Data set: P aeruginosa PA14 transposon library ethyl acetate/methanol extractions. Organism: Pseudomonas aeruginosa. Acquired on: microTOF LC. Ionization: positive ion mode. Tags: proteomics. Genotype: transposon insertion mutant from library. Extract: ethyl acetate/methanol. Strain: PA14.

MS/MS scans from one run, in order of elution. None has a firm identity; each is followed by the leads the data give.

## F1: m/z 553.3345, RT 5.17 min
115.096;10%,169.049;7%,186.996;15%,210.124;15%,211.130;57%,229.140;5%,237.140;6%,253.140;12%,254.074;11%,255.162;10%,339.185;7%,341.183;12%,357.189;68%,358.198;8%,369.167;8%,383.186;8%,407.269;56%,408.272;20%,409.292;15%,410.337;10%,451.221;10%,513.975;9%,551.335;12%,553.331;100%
C28H50NaO9+; most likely C28H50O9 as [M+Na]+. No structure assigned. Likely class: Fatty Acyls. Estimated probability 0.89.
Peak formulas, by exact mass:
211.130: C10H20NaO3+
229.140: C10H22NaO4+
253.140: C12H22NaO4+
255.162: C14H23O4+
341.183: C14H29O9+
407.269: C20H39O8+
553.331: C28H50NaO9+ precursor
Chance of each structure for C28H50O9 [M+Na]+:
CCCCCCC=CCC(CC(=O)OC(CCCCCCC)CC(=O)O)OC1OC(C)C(O)C(O)C1O 0.19
CCCCCCCC=CC(CC(=O)O)OC(=O)CC(CCCCCCC)OC1OC(C)C(O)C(O)C1O (in silico) 0.10
other 0.71

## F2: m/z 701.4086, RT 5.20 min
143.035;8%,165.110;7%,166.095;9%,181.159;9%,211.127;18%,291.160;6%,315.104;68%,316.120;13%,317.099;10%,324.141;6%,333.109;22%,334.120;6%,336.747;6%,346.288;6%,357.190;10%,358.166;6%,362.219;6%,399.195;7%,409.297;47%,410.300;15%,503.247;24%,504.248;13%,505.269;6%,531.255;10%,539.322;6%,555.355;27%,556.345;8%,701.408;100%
Tentative composition C34H62NaO13+. Estimated probability 0.58.
Peak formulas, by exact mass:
143.035: C6H7O4+
165.110: C7H17O4+
181.159: C12H21O+
399.195: C18H32NaO8+
505.269: C24H41O11+
539.322: C27H48NaO9+
701.408: C34H62NaO13+ precursor
Chance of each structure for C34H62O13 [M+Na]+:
CCCCCCCC(C)(CC(=O)O)OC(=O)CC(C)(CCCCCCC)OC1OC(C)C(O)C(O)C1OC1OC(C)C(O)C(O)C1O 0.04
CCCCCCCCCC(CC(=O)O)OC(=O)CC(CCCCCCC)OC1OC(C)C(O)C(O)C1(O)C1OC(C)C(O)C(O)C1O 0.04
CCCCCCCCCC(CC(=O)O)OC(=O)CC(CCCCCCC)OC1OC(C)C(O)C(O)C1OC1OC(C)C(O)C(O)C1O 0.04
CCCCCCCCC(CC(=O)O)OC(=O)CC(CCCCCCCC)OC1OC(C)C(O)C(O)C1OC1OC(C)C(O)C(O)C1O 0.03
other 0.85

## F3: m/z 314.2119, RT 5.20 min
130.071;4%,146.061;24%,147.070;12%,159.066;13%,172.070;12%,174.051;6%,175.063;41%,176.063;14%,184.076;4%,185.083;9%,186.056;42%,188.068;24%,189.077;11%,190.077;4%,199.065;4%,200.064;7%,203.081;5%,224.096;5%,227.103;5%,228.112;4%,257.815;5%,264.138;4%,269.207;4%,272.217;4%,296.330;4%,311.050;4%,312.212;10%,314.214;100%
C20H28NO2+; most likely C20H27NO2 as [M+H]+. No structure assigned. Likely class: Quinolines and derivatives. Estimated probability 0.82.
Peak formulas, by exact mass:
146.061: C9H8NO+
184.076: C12H10NO+
186.056: C11H8NO2+
188.068: C11H10NO2+
Chance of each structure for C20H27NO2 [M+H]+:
1-hydroxy-2-[(Z)-undec-4-enyl]quinolin-4-one, CCCCCCC=CCCCc1cc(=O)c2ccccc2n1O 0.18
1-methoxy-3-methyl-2-[(E)-non-2-enyl]quinolin-4-one, CCCCCCC=CCc1c(C)c(=O)c2ccccc2n1OC 0.09
2-((Z)-undec-4'-enyl)-4-hydroxyquinoline N-oxide, CCCCCCC=CCCCc1cc(O)c2ccccc2[n+]1[O-] 0.04
other 0.69

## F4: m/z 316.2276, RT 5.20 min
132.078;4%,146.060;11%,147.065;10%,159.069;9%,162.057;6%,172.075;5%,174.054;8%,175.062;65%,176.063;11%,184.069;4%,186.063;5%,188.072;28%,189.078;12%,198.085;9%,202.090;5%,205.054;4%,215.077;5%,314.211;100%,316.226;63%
C20H30NO2+; most likely C20H29NO2 as [M+H]+. No structure assigned. Likely class: Quinolines and derivatives. Estimated probability 0.95.
Peak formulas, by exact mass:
146.060: C9H8NO+
172.075: C11H10NO+
174.054: C10H8NO2+
188.072: C11H10NO2+
316.226: C20H30NO2+ precursor
Chance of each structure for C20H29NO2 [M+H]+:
3-hydroxy-2-undecyl-1H-quinolin-4-one, CCCCCCCCCCCc1[nH]c2ccccc2c(=O)c1O 0.33
1-hydroxy-2-undecylquinolin-4-one, CCCCCCCCCCCc1cc(=O)c2ccccc2n1O 0.05
other 0.62

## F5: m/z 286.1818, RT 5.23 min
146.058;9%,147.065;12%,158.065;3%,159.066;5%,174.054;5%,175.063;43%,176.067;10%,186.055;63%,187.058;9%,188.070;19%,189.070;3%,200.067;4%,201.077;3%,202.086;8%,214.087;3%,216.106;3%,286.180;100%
Reads as calcium adduct ion (CaC15H29NNa+). Estimated probability 0.79.

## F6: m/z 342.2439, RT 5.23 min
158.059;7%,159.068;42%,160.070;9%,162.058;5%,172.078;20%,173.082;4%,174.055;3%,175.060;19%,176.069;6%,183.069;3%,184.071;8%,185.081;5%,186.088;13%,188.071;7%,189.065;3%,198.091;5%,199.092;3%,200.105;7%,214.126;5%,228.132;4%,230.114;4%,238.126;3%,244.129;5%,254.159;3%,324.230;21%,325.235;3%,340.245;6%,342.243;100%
C22H32NO2+; most likely C22H31NO2 as [M+H]+. No structure assigned.

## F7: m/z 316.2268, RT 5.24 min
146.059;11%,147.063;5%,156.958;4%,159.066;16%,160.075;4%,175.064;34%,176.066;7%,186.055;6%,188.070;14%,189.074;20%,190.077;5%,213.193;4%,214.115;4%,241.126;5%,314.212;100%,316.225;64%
C20H30NO2+; most likely C20H29NO2 as [M+H]+. No structure assigned.

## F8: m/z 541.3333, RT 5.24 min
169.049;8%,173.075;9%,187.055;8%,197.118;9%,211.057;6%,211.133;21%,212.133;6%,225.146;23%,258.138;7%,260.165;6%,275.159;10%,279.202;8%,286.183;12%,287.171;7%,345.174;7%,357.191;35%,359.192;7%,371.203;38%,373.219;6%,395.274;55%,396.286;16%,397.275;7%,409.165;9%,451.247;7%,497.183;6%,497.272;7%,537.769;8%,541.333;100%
C27H50NaO9+; most likely C27H50O9 as [M+Na]+. No structure assigned. Likely class: Fatty Acyls. This scan alone may not settle the call. Estimated probability 0.90.
Peak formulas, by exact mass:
197.118: C11H17O3+
211.057: C8H12NaO5+
225.146: C11H22NaO3+
275.159: C15H24NaO3+
395.274: C21H40NaO5+
497.272: C24H42NaO9+
541.333: C27H50NaO9+ precursor
Chance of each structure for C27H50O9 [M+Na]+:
CCCCCCCCC(CC(=O)OC(CCCCCCC)CC(=O)O)OC1OC(C)C(O)C(O)C1O 0.05
CCCCCCCCC(CC(=O)O)OC(=O)CC(CCCCCCC)OC1OC(C)C(O)C(O)C1O (in silico) 0.05
other 0.90

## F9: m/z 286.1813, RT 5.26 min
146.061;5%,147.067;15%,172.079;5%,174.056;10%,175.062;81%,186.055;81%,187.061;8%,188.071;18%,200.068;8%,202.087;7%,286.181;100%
Reads as calcium adduct ion (CaC15H29NNa+). Estimated probability 0.79.

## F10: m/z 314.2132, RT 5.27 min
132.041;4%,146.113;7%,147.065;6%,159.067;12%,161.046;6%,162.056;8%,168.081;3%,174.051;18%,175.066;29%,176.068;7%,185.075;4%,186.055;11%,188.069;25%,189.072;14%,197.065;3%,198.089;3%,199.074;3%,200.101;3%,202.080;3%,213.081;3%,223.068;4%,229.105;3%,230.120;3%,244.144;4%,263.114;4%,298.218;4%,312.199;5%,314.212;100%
Tentative composition C20H28NO2+.

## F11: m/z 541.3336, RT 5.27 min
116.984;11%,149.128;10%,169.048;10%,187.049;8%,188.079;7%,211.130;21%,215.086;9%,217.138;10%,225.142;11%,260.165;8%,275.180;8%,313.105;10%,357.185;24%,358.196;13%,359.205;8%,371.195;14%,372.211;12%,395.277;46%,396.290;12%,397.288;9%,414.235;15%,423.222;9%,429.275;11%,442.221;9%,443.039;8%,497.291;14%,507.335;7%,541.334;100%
C27H50NaO9+; most likely C27H50O9 as [M+Na]+. No structure assigned. Likely class: Fatty Acyls. This scan alone may not settle the call. Estimated probability 0.92.
Peak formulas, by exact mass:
211.130: C10H20NaO3+
215.086: C17H11+
275.180: C21H23+
357.185: C16H30NaO7+
395.277: C21H40NaO5+
397.288: C21H42NaO5+
541.334: C27H50NaO9+ precursor
Chance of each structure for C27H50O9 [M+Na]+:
CCCCCCCCC(CC(=O)OC(CCCCCCC)CC(=O)O)OC1OC(C)C(O)C(O)C1O 0.06
CCCCCCCCC(CC(=O)O)OC(=O)CC(CCCCCCC)OC1OC(C)C(O)C(O)C1O (in silico) 0.05
other 0.89

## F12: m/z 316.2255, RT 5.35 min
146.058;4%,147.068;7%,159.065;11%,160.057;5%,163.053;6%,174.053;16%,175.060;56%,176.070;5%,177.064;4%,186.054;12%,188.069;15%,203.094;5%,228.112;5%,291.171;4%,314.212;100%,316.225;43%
C20H30NO2+; most likely C20H29NO2 as [M+H]+. No structure assigned.

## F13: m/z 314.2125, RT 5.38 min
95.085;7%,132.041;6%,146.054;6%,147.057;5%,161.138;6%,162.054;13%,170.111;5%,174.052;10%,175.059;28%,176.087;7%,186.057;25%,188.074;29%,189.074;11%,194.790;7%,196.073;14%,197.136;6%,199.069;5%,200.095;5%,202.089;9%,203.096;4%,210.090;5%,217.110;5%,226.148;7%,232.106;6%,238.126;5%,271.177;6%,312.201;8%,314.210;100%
Tentative composition C20H28NO2+.

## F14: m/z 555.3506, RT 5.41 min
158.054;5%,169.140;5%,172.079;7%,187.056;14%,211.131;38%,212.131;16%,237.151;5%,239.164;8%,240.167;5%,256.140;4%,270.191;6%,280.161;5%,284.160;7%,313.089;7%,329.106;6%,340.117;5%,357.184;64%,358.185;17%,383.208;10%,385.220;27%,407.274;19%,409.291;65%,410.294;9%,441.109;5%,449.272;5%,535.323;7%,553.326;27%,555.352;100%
Tentatively CCCCCCCCCC(CC(=O)O)OC(=O)CC(CCCCCCC)OC1OC(C)C(O)C(O)C1O or a related isomer (C28H52O9, [M+Na]+). Likely class: Fatty Acyls. This scan alone may not settle the call. Estimated probability 0.52.
Peak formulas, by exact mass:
237.151: C14H21O3+
313.089: C12H18NaO8+
357.184: C16H30NaO7+
383.208: C18H32NaO7+
407.274: C22H40NaO5+
409.291: C22H42NaO5+
555.352: C28H52NaO9+ precursor
Chance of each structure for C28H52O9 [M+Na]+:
CCCCCCCCCC(CC(=O)O)OC(=O)CC(CCCCCCC)OC1OC(C)C(O)C(O)C1O 0.40
CCCCCCCCCC(CC(=O)OC(CCCCCCC)CC(=O)O)OC1OC(C)C(O)C(O)C1O 0.10
other 0.50

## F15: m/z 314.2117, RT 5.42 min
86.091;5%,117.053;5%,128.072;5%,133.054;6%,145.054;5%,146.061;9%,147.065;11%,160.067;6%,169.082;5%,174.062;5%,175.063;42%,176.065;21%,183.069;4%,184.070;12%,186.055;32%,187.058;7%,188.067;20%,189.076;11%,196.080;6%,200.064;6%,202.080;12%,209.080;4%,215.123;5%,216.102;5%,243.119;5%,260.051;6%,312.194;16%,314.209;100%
Tentative composition C20H28NO2+. This scan alone may not settle the call.
